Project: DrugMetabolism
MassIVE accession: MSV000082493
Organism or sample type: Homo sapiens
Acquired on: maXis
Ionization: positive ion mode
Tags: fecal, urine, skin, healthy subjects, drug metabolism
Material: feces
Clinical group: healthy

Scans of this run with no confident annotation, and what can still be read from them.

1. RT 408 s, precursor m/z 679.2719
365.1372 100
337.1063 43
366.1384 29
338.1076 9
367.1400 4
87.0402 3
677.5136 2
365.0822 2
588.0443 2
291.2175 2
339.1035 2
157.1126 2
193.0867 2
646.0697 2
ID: Formula candidates: C37H43O12+ (score 0.28, explains 70%).

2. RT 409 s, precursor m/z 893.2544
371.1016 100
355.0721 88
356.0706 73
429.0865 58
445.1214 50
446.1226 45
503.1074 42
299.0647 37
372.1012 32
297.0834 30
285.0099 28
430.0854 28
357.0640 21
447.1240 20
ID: Reads as siloxane background ion. This scan alone may not settle the call. Confidence 0.93.

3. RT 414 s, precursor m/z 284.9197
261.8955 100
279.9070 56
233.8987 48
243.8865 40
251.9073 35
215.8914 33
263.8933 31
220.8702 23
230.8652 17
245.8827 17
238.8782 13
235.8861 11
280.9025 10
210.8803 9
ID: Reads as inorganic or metal-containing ion. Confidence 0.80.

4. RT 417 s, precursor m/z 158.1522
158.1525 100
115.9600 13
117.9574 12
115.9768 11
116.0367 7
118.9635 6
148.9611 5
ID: Reads as inorganic or metal-containing ion. This scan alone may not settle the call. Confidence 0.75.

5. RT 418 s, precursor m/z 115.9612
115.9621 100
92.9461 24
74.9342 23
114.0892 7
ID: Reads as inorganic or metal-containing ion. This scan alone may not settle the call. Confidence 0.78.

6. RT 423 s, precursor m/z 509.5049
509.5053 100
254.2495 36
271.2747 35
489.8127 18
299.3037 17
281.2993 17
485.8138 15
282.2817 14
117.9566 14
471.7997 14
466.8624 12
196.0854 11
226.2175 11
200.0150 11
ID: The ion is C32H65N2O2+. This scan alone may not settle the call.

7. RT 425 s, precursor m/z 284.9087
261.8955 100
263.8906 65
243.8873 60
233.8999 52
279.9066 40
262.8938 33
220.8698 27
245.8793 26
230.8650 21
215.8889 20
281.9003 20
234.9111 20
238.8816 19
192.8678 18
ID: Reads as inorganic or metal-containing ion. Confidence 0.80.

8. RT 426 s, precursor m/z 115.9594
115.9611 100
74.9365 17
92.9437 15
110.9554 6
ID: Reads as inorganic or metal-containing ion. Confidence 0.80.

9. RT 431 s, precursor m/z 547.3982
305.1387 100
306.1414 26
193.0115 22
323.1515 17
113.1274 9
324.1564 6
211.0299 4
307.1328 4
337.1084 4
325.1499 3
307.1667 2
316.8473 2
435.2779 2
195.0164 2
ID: Likely formula C33H54O6 ([M+H]+, ion C33H55O6+). This scan alone may not settle the call. Confidence 0.85.
Peak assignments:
193.0115 = C9H5O5+
305.1387 = C17H21O5+
Chance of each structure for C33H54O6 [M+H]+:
19% Tris(2-ethylhexyl)trimellitate, CCCCC(CC)COC(=O)c1ccc(C(=O)OCC(CC)CCCC)c(C(=O)OCC(CC)CCCC)c1
16% trioctyl benzene-1,2,4-tricarboxylate, CCCCCCCCOC(=O)c1ccc(C(=O)OCCCCCCCC)c(C(=O)OCCCCCCCC)c1
5% CCCCCC(C)COC(=O)c1ccc(C(=O)OCCC(C)CCCC)c(C(=O)OCCCCC(C)CC)c1
4% tris(2-methylheptyl) benzene-1,2,4-tricarboxylate, CCCCCC(C)COC(=O)c1ccc(C(=O)OCC(C)CCCCC)c(C(=O)OCC(C)CCCCC)c1
56% not listed

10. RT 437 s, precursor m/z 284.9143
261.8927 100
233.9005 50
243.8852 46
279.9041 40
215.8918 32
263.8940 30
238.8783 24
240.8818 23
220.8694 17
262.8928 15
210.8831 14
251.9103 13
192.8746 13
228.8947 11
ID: Reads as inorganic or metal-containing ion. This scan alone may not settle the call. Confidence 0.78.

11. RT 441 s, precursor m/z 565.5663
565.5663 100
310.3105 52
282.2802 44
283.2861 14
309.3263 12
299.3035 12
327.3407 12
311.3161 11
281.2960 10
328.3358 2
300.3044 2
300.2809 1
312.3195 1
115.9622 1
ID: Likely N-[2-(hexadecanoylamino)ethyl]octadecanamide, CCCCCCCCCCCCCCCCCC(=O)NCCNC(=O)CCCCCCCCCCCCCCC or a close isomer (C36H72N2O2, [M+H]+). Confidence 0.72.
Peak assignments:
281.2960 = C18H37N2+
282.2802 = C18H36NO+
299.3035 = C18H39N2O+
309.3263 = C20H41N2+
310.3105 = C20H40NO+
565.5663 = C36H73N2O2+ (precursor)
Chance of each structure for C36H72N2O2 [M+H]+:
72% N-[2-(hexadecanoylamino)ethyl]octadecanamide, CCCCCCCCCCCCCCCCCC(=O)NCCNC(=O)CCCCCCCCCCCCCCC
28% not listed

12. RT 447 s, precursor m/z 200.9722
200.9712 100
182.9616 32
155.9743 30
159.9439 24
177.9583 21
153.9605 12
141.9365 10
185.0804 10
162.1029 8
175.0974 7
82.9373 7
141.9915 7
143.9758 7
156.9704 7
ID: Reads as inorganic or metal-containing ion. This scan alone may not settle the call. Confidence 0.78.

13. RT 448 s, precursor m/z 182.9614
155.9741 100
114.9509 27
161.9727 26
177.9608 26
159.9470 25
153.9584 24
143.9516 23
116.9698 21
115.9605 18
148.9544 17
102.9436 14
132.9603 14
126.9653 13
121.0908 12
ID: Reads as inorganic or metal-containing ion. This scan alone may not settle the call. Confidence 0.77.

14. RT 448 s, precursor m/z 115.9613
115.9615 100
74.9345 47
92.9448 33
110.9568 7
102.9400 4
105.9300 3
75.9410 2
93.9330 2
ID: Reads as inorganic or metal-containing ion. This scan alone may not settle the call. Confidence 0.76.

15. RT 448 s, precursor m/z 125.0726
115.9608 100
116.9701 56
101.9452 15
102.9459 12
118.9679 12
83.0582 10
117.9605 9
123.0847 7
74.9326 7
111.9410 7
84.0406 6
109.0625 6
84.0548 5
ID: Reads as inorganic or metal-containing ion. Confidence 0.80.

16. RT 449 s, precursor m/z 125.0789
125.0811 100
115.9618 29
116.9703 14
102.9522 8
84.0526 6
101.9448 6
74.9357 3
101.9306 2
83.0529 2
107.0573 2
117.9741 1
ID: Reads as inorganic or metal-containing ion. Confidence 0.80.

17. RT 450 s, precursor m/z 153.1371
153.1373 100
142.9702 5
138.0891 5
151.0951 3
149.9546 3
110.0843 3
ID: Tentative composition C9H17N2+. This scan alone may not settle the call.

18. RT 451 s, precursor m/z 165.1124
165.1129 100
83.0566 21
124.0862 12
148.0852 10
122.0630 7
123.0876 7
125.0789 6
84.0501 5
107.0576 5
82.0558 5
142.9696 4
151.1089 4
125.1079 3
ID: The ion is C8H13N4+. This scan alone may not settle the call.

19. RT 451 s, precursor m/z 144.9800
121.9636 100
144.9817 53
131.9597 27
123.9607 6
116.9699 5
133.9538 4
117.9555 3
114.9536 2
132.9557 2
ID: Reads as inorganic or metal-containing ion. This scan alone may not settle the call. Confidence 0.75.

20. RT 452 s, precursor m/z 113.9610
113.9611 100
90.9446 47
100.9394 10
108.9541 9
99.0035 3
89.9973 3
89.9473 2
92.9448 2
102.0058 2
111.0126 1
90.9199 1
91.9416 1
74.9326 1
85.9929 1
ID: Reads as inorganic or metal-containing ion. Confidence 0.80.

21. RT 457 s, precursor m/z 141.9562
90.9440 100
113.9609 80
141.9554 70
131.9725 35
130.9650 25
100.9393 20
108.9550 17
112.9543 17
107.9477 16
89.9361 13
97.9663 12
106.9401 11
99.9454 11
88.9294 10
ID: Reads as inorganic or metal-containing ion. Confidence 0.80.

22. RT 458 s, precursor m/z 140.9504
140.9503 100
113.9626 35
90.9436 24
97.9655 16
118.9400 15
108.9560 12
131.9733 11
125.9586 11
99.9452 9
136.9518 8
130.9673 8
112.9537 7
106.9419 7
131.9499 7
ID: Reads as inorganic or metal-containing ion. Confidence 0.80.
